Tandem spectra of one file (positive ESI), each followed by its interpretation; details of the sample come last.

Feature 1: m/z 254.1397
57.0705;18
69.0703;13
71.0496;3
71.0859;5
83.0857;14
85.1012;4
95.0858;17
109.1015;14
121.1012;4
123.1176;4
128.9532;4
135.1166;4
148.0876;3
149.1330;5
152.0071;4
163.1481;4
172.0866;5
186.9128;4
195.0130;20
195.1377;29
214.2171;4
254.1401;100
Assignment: By mass alone: 149.1330 C11H17+, 135.1166 C10H15+, 123.1176 C9H15+, 121.1012 C9H13+, 109.1015 C8H13+, 95.0858 C7H11+, 85.1012 C6H13+, 83.0857 C6H11+, 71.0859 C5H11+, 71.0496 C4H7O+, 69.0703 C5H9+, 57.0705 C4H9+. No confident formula. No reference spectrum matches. Retention time: 5.3 min.

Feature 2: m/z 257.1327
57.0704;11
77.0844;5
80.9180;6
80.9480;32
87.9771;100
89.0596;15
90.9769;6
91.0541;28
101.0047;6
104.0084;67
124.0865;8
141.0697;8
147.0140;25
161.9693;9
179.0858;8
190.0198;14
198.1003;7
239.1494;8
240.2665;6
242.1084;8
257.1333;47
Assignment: Best ion formula, uncertain: C20H17+. Much of the strong signal is not assigned to this ion. Retention time: 5.5 min.

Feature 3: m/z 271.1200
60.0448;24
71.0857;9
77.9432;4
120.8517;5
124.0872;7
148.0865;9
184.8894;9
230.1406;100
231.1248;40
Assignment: By mass alone: 148.0865 C8H10N3+, 71.0857 C5H11+, 60.0448 C2H6NO+. No confident formula. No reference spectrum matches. Retention time: 5.6 min.

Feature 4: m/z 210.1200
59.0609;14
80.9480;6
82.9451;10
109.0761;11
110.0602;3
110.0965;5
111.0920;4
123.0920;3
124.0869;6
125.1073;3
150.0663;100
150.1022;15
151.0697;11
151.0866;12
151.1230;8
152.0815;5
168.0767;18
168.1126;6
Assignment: By mass alone: 168.1126 C8H14N3O+, 151.1230 C9H15N2+, 110.0965 C7H12N+, 59.0609 C2H7N2+. No confident formula. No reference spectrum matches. Retention time: 7.7 min.

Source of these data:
MS platform: Q Exactive
Run type: blank
Data set: ONR MouseStudy
